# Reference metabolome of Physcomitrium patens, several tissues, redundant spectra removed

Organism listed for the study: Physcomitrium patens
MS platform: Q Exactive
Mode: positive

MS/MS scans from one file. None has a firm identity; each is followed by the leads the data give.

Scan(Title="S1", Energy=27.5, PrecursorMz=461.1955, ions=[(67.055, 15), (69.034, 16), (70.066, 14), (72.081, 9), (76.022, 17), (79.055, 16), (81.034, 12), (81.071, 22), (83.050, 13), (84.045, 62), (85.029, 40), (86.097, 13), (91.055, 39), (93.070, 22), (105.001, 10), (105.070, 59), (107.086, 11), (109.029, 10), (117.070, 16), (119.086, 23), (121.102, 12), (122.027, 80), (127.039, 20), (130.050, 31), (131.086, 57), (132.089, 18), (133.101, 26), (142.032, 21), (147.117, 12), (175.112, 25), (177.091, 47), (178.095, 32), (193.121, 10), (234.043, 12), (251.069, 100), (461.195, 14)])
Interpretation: Fragments with one fitting formula: 147.117 C11H15+, 133.101 C10H13+, 131.086 C10H11+, 130.050 C5H8NO3+, 127.039 C6H7O3+, 121.102 C9H13+, 119.086 C9H11+, 117.070 C9H9+, 109.029 C6H5O2+, 107.086 C8H11+, 105.070 C8H9+, 93.070 C7H9+, 91.055 C7H7+, 86.097 C5H12N+, 85.029 C4H5O2+, 84.045 C4H6NO+, 83.050 C5H7O+, 81.034 C5H5O+, 79.055 C6H7+, 72.081 C4H10N+, 67.055 C5H7+.

Scan(Title="S2", Energy=27.5, PrecursorMz=463.3776, ions=[(54.918, 9), (55.055, 31, "C4H7+"), (57.071, 38, "C4H9+"), (67.055, 17, "C5H7+"), (69.071, 67, "C5H9+"), (71.086, 26, "C5H11+"), (81.071, 16, "C6H9+"), (83.086, 39, "C6H11+"), (85.102, 16, "C6H13+"), (93.071, 18, "C7H9+"), (95.050, 11, "C6H7O+"), (95.086, 15, "C7H11+"), (97.102, 15, "C7H13+"), (107.086, 23, "C8H11+"), (109.066, 13, "C7H9O+"), (111.117, 17, "C8H15+"), (117.088, 10), (121.102, 13, "C9H13+"), (131.086, 15, "C10H11+"), (137.060, 40, "C8H9O2+"), (139.075, 58, "C8H11O2+"), (149.096, 15, "C10H13O+"), (151.075, 15, "C9H11O2+"), (162.933, 13), (162.947, 12), (165.092, 11, "C10H13O2+"), (166.145, 10), (167.071, 17, "C9H11O3+"), (177.091, 100, "C11H13O2+"), (181.085, 17), (193.123, 12, "C12H17O2+"), (271.914, 11), (277.896, 11), (356.048, 11), (394.362, 11), (445.369, 32, "C29H49O3+")])
Interpretation: C29H51O4+; most likely C29H50O4 as [M+H]+. No structure assigned. Confidence 0.84.
Chance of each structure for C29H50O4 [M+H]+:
  CC(=O)C12OC(C)(CCCC(C)CCCC(C)CCCC(C)C)CCC1(O)C(=O)C(C)=C2C, p=0.16
  Alpha-Tocospiro A, CC(=O)C1(O)C(C)=C(C)C(=O)C12CCC(C)(CCCC(C)CCCC(C)CCCC(C)C)O2, p=0.14
  CC1=C(C)C(=O)C2(CCC(C)(O)CCCC(C)CCCC(C)CCCC(C)C)OC2(C)C1=O, p=0.07
  CC1=C2CCC(C)(CCCC(C)CCCC(C)CCCC(C)C)OC23OC3(C)C(C)(O)C1=O, p=0.05
  CC1=C(CCC(C)(O)CCCC(C)CCCC(C)CCCC(C)C)C(=O)C2(C)OC2(C)C1=O, p=0.04
  not listed, p=0.54

Scan(Title="S3", Energy=27.5, PrecursorMz=463.3780, ions=[(55.055, 45, "C4H7+"), (61.941, 38), (67.055, 41, "C5H7+"), (69.071, 58, "C5H9+"), (71.086, 77, "C5H11+"), (139.075, 100, "C8H11O2+")])
Interpretation: Ion formula probably C29H51O4+. Confidence 0.89.
Chance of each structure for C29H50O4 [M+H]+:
  2-(2-phenoxyethoxy)henicosanoic acid, CCCCCCCCCCCCCCCCCCCC(OCCOc1ccccc1)C(=O)O, p=0.14
  3-docosyl-2-hydroxy-5-methoxycyclohexa-2,5-diene-1,4-dione, CCCCCCCCCCCCCCCCCCCCCCC1=C(O)C(=O)C=C(OC)C1=O, p=0.08
  methyl 6-eicosanyl-2-hydroxy-4-methoxybenzoate, CCCCCCCCCCCCCCCCCCCCc1cc(OC)cc(O)c1C(=O)OC, p=0.07
  CC1=C(C)C(=O)C(CCC(C)(O)CCCC(C)CCCC(C)CCCC(C)CO)=C(C)C1=O, p=0.04
  not listed, p=0.67

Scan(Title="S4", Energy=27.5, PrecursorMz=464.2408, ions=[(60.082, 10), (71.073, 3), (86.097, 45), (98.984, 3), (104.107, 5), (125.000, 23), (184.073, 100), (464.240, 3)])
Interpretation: Formula candidates: C21H39NO8P+ (90% of fragment height); C26H35NNaO5+ (90% of fragment height). Fragments with one fitting formula: 86.097 C5H12N+.

Scan(Title="S5", Energy=27.5, PrecursorMz=467.3727, ions=[(53.895, 5), (55.055, 10, "C4H7+"), (57.071, 41, "C4H9+"), (67.055, 100, "C5H7+"), (71.086, 20, "C5H11+"), (79.055, 7, "C6H7+"), (81.071, 23, "C6H9+"), (83.086, 19, "C6H11+"), (85.102, 8, "C6H13+"), (89.061, 6), (91.055, 10, "C7H7+"), (95.086, 24, "C7H11+"), (97.102, 7, "C7H13+"), (109.101, 69, "C8H13+"), (134.049, 6), (151.952, 7), (173.117, 12, "C9H17O3+"), (457.536, 6), (467.372, 63, "C28H51O5+ precursor")])
Interpretation: Ion formula probably C28H51O5+. Confidence 0.81.

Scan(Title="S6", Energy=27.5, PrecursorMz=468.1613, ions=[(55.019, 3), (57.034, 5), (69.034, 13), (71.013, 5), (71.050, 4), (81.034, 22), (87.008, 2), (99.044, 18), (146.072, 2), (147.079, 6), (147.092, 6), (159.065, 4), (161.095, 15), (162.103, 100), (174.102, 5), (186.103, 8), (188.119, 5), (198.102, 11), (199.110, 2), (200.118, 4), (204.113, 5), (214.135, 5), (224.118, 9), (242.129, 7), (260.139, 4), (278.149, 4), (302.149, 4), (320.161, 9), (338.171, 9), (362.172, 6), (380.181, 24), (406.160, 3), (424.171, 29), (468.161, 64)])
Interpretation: Losses from the precursor: CO2 to 424.171. Fragments with one fitting formula: 162.103 C9H12N3+, 147.092 C9H11N2+, 99.044 C5H7O2+, 81.034 C5H5O+, 71.013 C3H3O2+, 69.034 C4H5O+.

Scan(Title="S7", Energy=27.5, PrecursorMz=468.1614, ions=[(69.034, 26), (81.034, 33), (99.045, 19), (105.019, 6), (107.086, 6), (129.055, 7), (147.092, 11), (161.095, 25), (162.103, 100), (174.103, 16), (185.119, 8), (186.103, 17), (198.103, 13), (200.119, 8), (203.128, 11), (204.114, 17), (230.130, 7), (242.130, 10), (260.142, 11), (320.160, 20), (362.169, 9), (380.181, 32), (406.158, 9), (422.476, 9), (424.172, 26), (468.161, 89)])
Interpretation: Formula candidates: C20H26N3O10+ (79% of fragment height). If right, neutral C20H25N3O10, [M+H]+. If C20H26N3O10+: fragments: 424.172 C19H26N3O8+, 380.181 C18H26N3O6+, 230.130 C13H16N3O+, 204.114 C11H14N3O+, 203.128 C10H19O4+, 200.119 C12H14N3+, 198.103 C12H12N3+, 186.103 C11H12N3+, 174.103 C10H12N3+, 162.103 C9H12N3+, 147.092 C9H11N2+, 129.055 C6H9O3+, 107.086 C8H11+, 105.019 C3H5O4+, 99.045 C5H7O2+, 81.034 C5H5O+, 69.034 C4H5O+. Losses from the precursor: CO2 to 424.172.

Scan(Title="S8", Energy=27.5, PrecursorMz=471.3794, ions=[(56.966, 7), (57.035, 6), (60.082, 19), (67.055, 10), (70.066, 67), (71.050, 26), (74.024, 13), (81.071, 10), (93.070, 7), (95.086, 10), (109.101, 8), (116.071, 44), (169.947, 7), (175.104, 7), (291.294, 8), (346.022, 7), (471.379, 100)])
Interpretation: Fragments with one fitting formula: 116.071 C5H10NO2+, 109.101 C8H13+, 95.086 C7H11+, 93.070 C7H9+, 74.024 C2H4NO2+, 70.066 C4H8N+.

Scan(Title="S9", Energy=27.5, PrecursorMz=471.3786, ions=[(57.071, 19, "C4H9+"), (60.082, 13, "C3H10N+"), (70.066, 52, "C4H8N+"), (71.050, 25, "C4H7O+"), (74.024, 13, "C2H4NO2+"), (86.097, 14, "C5H12N+"), (88.076, 13, "C4H10NO+"), (116.071, 26, "C5H10NO2+"), (471.379, 100, "C26H51N2O5+ precursor")])
Interpretation: Ion formula probably C26H51N2O5+. Confidence 0.51.
Chance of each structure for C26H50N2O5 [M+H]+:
  5-amino-2-(7-decanoyloxyundecanoylamino)pentanoic acid, CCCCCCCCCC(=O)OC(CCCC)CCCCCC(=O)NC(CCCN)C(=O)O, p=0.20
  5-amino-2-(7-undecanoyloxydecanoylamino)pentanoic acid, CCCCCCCCCCC(=O)OC(CCC)CCCCCC(=O)NC(CCCN)C(=O)O, p=0.05
  not listed, p=0.75

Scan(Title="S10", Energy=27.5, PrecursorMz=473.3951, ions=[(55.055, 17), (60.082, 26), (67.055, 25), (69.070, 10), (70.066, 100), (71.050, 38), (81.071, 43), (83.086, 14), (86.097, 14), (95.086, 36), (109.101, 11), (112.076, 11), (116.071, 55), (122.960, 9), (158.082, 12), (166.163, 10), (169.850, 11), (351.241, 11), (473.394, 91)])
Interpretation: Fragments with one fitting formula: 158.082 C7H12NO3+, 116.071 C5H10NO2+, 112.076 C6H10NO+, 109.101 C8H13+, 86.097 C5H12N+, 69.070 C5H9+.

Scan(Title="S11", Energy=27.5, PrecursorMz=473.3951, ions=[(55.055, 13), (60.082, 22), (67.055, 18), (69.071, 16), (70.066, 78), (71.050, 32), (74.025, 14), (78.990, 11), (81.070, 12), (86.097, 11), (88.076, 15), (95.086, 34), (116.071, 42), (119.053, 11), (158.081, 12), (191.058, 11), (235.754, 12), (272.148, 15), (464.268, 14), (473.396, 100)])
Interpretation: Fragments with one fitting formula: 158.081 C7H12NO3+, 116.071 C5H10NO2+, 86.097 C5H12N+, 81.070 C6H9+.

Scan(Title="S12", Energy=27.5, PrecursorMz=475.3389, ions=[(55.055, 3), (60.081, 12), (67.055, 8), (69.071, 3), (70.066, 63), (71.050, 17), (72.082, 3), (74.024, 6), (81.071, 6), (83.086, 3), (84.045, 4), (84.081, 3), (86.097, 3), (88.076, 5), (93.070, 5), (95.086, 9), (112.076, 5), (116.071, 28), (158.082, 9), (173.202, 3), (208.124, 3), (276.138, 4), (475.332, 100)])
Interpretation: Fragments with one fitting formula: 158.082 C7H12NO3+, 116.071 C5H10NO2+, 112.076 C6H10NO+, 95.086 C7H11+, 93.070 C7H9+, 88.076 C4H10NO+, 86.097 C5H12N+, 84.045 C4H6NO+, 83.086 C6H11+, 74.024 C2H4NO2+, 70.066 C4H8N+.

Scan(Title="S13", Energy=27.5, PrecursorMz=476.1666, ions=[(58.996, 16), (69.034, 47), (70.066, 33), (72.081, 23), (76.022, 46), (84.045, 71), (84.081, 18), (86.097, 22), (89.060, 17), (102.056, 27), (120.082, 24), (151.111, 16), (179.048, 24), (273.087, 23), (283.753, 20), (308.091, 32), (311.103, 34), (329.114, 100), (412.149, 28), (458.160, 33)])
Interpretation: Fragments with one fitting formula: 102.056 C4H8NO2+, 86.097 C5H12N+, 84.045 C4H6NO+, 72.081 C4H10N+, 70.066 C4H8N+, 69.034 C4H5O+.

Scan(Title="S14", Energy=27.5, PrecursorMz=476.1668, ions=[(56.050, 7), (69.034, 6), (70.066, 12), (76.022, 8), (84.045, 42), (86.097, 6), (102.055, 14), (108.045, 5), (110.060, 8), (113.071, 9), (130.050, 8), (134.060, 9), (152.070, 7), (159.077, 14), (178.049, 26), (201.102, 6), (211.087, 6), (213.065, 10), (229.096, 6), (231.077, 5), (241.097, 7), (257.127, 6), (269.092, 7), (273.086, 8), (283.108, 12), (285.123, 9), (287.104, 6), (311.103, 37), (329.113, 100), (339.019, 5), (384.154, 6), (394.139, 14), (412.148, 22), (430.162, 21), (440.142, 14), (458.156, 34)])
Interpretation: Losses from the precursor: CH2O2 to 430.162. Fragments with one fitting formula: 159.077 C6H11N2O3+, 134.060 C8H8NO+, 130.050 C5H8NO3+, 113.071 C5H9N2O+, 110.060 C6H8NO+, 108.045 C6H6NO+, 102.055 C4H8NO2+, 86.097 C5H12N+, 84.045 C4H6NO+, 70.066 C4H8N+, 69.034 C4H5O+.

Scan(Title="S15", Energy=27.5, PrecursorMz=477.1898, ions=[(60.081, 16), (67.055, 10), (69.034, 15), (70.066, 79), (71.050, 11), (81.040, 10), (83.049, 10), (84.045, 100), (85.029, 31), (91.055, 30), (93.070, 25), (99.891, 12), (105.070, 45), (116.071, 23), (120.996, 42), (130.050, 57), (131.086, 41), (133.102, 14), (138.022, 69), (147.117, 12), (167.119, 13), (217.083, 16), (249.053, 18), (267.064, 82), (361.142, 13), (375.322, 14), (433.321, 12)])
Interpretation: Fragments with one fitting formula: 147.117 C11H15+, 133.102 C10H13+, 131.086 C10H11+, 130.050 C5H8NO3+, 116.071 C5H10NO2+, 105.070 C8H9+, 93.070 C7H9+, 91.055 C7H7+, 85.029 C4H5O2+, 84.045 C4H6NO+, 83.049 C5H7O+, 70.066 C4H8N+, 69.034 C4H5O+, 67.055 C5H7+.
